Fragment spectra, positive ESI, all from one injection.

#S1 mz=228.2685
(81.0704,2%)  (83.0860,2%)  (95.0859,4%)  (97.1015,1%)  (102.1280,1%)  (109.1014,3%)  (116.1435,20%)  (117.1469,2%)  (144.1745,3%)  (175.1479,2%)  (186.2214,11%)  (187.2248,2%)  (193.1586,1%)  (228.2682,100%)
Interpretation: Precursor loses C3H6 to 186.2214. Ion formula C15H34N+; adduct and structure open. Likely class: Organonitrogen compounds. This scan alone may not settle the call. Retention 4.1 min.

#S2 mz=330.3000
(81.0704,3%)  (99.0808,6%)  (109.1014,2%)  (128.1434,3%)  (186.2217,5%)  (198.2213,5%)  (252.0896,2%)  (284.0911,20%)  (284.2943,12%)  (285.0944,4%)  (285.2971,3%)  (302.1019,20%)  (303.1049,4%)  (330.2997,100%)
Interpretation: Precursor loses CH2O2 to 284.2943. Main product ions: 284.2943 C18H38NO+, 99.0808 C6H11O+. Ion C19H40NO3+, likely [M+H]+ of C19H39NO3; structure open. Retention 4.1 min.

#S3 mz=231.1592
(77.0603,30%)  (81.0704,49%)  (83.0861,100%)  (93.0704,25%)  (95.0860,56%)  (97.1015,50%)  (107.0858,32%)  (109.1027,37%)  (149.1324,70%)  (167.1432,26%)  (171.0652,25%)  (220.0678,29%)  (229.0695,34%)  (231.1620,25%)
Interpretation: Precursor loses CH2O2 + H2O to 167.1432. Likely Dodecanedioic acid, O=C(O)CCCCCCCCCCC(=O)O or a close isomer (C12H22O4, [M+H]+). Likely class: Fatty Acyls. Retention 4.1 min.
Chance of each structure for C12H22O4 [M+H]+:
- Dodecanedioic acid, O=C(O)CCCCCCCCCCC(=O)O, p=0.71
- other, p=0.29

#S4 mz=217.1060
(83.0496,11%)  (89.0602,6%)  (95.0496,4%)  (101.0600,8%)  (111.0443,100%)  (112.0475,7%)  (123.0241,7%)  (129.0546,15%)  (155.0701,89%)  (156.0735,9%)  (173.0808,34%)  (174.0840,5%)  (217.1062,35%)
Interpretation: Tentatively Lactone G (AA-DEG), O=C1CCCCC(=O)OCCOCCO1 (C10H16O5, [M+H]+). Retention 4.1 min.
Chance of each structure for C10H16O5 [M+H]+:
- Lactone G (AA-DEG), O=C1CCCCC(=O)OCCOCCO1, p=0.61
- other, p=0.39

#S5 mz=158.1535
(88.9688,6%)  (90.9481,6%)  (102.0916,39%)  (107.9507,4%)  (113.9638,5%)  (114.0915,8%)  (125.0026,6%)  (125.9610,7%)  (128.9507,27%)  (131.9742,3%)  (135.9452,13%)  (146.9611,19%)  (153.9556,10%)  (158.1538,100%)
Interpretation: Precursor loses C4H8 to 102.0916. Fragments: 114.0915 C6H12NO+, 102.0916 C5H12NO+. Ion formula probably C9H20NO+. Retention 4.1 min.

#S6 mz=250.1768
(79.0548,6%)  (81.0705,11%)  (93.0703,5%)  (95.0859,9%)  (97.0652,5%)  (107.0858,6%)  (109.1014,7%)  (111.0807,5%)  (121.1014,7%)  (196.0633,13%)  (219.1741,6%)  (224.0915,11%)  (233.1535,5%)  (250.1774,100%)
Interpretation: Low-mass fragments fit 111.0807 C7H11O+, 109.1014 C8H13+, 97.0652 C6H9O+, 95.0859 C7H11+, 81.0705 C6H9+. Retention 4.2 min.

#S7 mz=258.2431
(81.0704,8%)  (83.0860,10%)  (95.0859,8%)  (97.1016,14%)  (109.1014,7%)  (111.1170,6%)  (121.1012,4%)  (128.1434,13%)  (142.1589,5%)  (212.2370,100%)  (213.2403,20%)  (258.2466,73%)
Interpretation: Precursor loses CH2O2 to 212.2370. Ranked ion formulas (unconfirmed): C15H32NO2+ 0.82. Top candidate: [M+H]+ of C15H31NO2. Assuming C15H32NO2+: fragments: 212.2370 C14H30N+, 128.1434 C8H18N+, 97.1016 C7H13+. Retention 4.2 min.

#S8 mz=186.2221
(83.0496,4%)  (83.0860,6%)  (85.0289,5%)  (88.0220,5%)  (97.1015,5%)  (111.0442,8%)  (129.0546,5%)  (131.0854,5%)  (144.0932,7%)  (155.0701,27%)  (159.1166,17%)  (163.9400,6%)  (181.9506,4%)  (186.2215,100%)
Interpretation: Ion formula probably C12H28N+. May be an in-source fragment. Retention 4.2 min.

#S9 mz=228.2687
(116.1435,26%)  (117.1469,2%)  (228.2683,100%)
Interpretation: Ion formula C15H34N+; adduct and structure open. Likely class: Organonitrogen compounds. Retention 4.4 min.

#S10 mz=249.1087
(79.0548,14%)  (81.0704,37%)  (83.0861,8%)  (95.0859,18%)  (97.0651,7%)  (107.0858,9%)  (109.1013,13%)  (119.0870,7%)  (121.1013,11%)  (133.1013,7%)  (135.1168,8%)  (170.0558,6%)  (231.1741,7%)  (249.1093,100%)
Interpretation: Low-mass fragments fit 121.1013 C9H13+, 109.1013 C8H13+, 95.0859 C7H11+, 81.0704 C6H9+, 79.0548 C6H7+. Ranked ion formulas (unconfirmed): C10H21N2OS2+ 0.10. Retention 4.6 min.

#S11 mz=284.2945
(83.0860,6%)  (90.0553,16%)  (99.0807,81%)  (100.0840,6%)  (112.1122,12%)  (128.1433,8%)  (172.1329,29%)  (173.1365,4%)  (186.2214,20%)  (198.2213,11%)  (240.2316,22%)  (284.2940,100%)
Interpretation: Ion C18H38NO+, likely [M+H]+ of C18H37NO; structure open. This scan alone may not settle the call. Retention 4.6 min.

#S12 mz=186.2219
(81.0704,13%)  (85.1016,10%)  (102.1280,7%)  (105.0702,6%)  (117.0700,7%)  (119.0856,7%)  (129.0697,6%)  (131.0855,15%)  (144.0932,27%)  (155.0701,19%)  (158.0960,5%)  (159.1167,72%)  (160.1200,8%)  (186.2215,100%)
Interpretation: Low-mass fragments fit 102.1280 C6H16N+, 85.1016 C6H13+. Retention 4.6 min.

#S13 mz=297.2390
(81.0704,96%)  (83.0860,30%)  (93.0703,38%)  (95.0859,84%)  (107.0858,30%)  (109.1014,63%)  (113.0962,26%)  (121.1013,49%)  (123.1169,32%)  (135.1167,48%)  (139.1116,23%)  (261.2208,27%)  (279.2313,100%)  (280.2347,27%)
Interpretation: Low-mass fragments fit 95.0859 C7H11+, 93.0703 C7H9+, 83.0860 C6H11+, 81.0704 C6H9+. Retention 4.7 min.

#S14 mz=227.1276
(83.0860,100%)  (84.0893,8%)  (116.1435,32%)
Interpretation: Tentatively 1,6-Bis(acryloyloxy)hexane, C=CC(=O)OCCCCCCOC(=O)C=C (C12H18O4, [M+H]+). Retention 4.7 min.
Chance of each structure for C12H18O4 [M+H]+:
- 1,6-Bis(acryloyloxy)hexane, C=CC(=O)OCCCCCCOC(=O)C=C, p=0.62
- other, p=0.38

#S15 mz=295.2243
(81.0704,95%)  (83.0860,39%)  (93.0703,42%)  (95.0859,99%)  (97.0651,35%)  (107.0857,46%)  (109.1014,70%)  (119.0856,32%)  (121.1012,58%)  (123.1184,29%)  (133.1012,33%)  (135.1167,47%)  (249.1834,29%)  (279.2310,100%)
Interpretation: Precursor loses C2H6O to 249.1834. Low-mass fragments fit 95.0859 C7H11+, 93.0703 C7H9+, 83.0860 C6H11+, 81.0704 C6H9+. Retention 4.7 min.

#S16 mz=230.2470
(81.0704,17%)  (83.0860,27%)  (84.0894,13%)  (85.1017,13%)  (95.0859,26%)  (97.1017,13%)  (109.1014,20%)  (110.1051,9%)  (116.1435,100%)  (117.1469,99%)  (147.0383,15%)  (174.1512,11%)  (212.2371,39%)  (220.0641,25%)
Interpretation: Precursor loses H2O to 212.2371. Low-mass fragments fit 116.1435 C7H18N+, 85.1017 C6H13+. Retention 4.7 min.

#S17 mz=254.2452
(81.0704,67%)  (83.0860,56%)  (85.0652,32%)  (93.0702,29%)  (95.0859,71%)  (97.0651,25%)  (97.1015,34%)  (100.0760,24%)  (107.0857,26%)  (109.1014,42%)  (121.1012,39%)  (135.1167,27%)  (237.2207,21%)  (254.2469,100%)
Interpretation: Unassigned. Retention 4.7 min.

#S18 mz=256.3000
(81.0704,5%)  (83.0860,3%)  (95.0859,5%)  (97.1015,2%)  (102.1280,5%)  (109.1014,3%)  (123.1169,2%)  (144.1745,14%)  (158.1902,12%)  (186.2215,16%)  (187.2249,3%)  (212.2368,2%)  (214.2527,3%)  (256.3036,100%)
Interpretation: Precursor loses C3H6 to 214.2527. Ranked ion formulas (unconfirmed): C17H38N+ 0.87. Assuming C17H38N+: fragments: 186.2215 C12H28N+, 144.1745 C9H22N+. Retention 4.8 min.

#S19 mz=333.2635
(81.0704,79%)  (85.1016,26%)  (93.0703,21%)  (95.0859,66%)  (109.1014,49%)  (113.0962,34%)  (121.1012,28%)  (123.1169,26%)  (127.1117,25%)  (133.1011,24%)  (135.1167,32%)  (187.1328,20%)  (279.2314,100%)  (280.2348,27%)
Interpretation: Precursor loses 3 H2O to 279.2314. Main product ions: 279.2314 C18H31O2+, 135.1167 C10H15+, 113.0962 C7H13O+, 109.1014 C8H13+, 95.0859 C7H11+, 81.0704 C6H9+. Ion C18H37O5+, likely [M+H]+ of C18H36O5; structure open. Likely class: Fatty Acyls. Retention 4.9 min.
Chance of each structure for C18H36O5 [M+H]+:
- 9,11,12-trihydroxyoctadecanoic acid, CCCCCCC(O)C(O)CC(O)CCCCCCCC(=O)O, p=0.09
- 10,11,12-trihydroxyoctadecanoic acid, CCCCCCC(O)C(O)C(O)CCCCCCCCC(=O)O, p=0.06
- 9,10,12-trihydroxyoctadecanoic acid, CCCCCCC(O)CC(O)C(O)CCCCCCCC(=O)O, p=0.05
- other, p=0.80

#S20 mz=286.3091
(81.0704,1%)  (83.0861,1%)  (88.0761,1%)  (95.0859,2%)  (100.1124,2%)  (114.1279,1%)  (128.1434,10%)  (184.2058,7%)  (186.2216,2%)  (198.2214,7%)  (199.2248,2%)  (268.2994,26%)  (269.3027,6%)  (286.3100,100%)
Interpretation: Precursor loses H2O to 268.2994. Ion formula probably C18H40NO+. This scan alone may not settle the call. Retention 4.9 min.

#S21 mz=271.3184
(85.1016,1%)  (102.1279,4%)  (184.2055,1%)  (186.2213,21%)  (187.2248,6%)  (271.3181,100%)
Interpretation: Ion formula C18H40N+; adduct and structure open. Likely class: Organonitrogen compounds. What was isolated is the M+1 isotope of that ion. Retention 5.3 min.

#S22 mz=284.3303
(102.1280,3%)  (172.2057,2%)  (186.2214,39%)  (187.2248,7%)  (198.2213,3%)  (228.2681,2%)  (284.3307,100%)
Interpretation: Ion formula probably C19H42N+. Retention 5.3 min.

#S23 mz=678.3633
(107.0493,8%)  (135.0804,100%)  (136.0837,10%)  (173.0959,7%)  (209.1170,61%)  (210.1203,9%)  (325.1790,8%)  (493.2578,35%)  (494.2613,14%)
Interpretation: Tentatively CC(C)(c1ccc(OCC(O)CO)cc1)c1ccc(OCC(O)COc2ccc(C(C)(C)c3ccc(OCC(O)CO)cc3)cc2)cc1 (C39H48O9, [M+NH4]+). Likely class: Benzene and substituted derivatives. Retention 5.4 min.
Chance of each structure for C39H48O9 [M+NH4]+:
- CC(C)(c1ccc(OCC(O)CO)cc1)c1ccc(OCC(O)COc2ccc(C(C)(C)c3ccc(OCC(O)CO)cc3)cc2)cc1, p=0.56
- COC(O)COc1ccc(C(C)(C)c2ccc(OCC(O)COc3ccc(C(C)(C)c4ccc(OCC(O)OC)cc4)cc3)cc2)cc1, p=0.09
- other, p=0.35

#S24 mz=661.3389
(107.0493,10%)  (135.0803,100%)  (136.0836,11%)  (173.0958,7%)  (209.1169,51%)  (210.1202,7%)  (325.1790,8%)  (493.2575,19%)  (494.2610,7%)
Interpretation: Assigned ions: 493.2575 C30H37O6+, 325.1790 C21H25O3+, 209.1169 C12H17O3+, 173.0958 C12H13O+, 135.0803 C9H11O+, 107.0493 C7H7O+. Tentatively CC(C)(c1ccc(OCC(O)CO)cc1)c1ccc(OCC(O)COc2ccc(C(C)(C)c3ccc(OCC(O)CO)cc3)cc2)cc1 (C39H48O9, [M+H]+). Likely class: Benzene and substituted derivatives. Retention 5.4 min.
Chance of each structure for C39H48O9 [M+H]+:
- CC(C)(c1ccc(OCC(O)CO)cc1)c1ccc(OCC(O)COc2ccc(C(C)(C)c3ccc(OCC(O)CO)cc3)cc2)cc1, p=0.66
- COC(O)COc1ccc(C(C)(C)c2ccc(OCC(O)COc3ccc(C(C)(C)c4ccc(OCC(O)OC)cc4)cc3)cc2)cc1, p=0.11
- other, p=0.23

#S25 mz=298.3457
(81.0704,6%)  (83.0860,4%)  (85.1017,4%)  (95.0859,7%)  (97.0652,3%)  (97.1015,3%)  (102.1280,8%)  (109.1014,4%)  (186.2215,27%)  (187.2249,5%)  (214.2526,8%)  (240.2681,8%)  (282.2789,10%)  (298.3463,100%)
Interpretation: Fragments: 214.2526 C14H32N+, 186.2215 C12H28N+, 102.1280 C6H16N+. Ion formula probably C20H44N+. Retention 5.5 min.

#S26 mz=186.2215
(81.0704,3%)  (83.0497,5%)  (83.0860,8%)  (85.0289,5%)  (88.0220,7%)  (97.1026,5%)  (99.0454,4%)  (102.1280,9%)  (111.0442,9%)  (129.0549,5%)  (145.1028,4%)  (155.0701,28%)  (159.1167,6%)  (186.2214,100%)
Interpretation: Ion formula C12H28N+; adduct and structure open. May be an in-source fragment. Retention 5.5 min.

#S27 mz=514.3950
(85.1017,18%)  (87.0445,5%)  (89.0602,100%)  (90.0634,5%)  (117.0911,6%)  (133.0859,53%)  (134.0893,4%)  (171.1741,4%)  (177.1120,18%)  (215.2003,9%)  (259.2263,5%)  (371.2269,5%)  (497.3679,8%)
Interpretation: Tentatively CCCCCCCCCOCCOCCOCCOCCOCCOCCOCCOCCO (C25H52O9, [M+NH4]+). Likely class: Organooxygen compounds. Retention 5.6 min.
Chance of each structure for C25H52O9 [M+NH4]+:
- CCCCCCCCCOCCOCCOCCOCCOCCOCCOCCOCCO, p=0.65
- other, p=0.35

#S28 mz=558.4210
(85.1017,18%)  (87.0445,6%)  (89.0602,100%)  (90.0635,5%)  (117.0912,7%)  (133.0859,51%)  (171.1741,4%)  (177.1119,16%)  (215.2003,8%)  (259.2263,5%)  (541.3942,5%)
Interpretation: Fragments: 133.0859 C6H13O3+, 89.0602 C4H9O2+, 85.1017 C6H13+. Tentatively CCCCCCCCCOCCOCCOCCOCCOCCOCCOCCOCCOCCO (C27H56O10, [M+NH4]+). Likely class: Organooxygen compounds. Retention 5.6 min.
Chance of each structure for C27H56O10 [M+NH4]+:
- CCCCCCCCCOCCOCCOCCOCCOCCOCCOCCOCCOCCO, p=0.70
- other, p=0.30

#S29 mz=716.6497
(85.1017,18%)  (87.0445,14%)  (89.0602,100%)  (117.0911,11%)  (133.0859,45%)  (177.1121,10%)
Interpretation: Low-mass fragments fit 133.0859 C6H13O3+, 117.0911 C6H13O2+, 89.0602 C4H9O2+, 87.0445 C4H7O2+, 85.1017 C6H13+. Possible markers: 133.0859 (polyethylene glycol unit), 89.0602 (polyethylene glycol unit). Retention 5.7 min.

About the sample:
Acquired on: Q Exactive
Study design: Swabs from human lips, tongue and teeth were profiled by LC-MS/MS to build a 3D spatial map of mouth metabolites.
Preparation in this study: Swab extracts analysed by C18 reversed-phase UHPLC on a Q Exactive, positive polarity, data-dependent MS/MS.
This injection: run type: standard; method: C18 RP-UHPLC, Q Exactive, positive mode
Project: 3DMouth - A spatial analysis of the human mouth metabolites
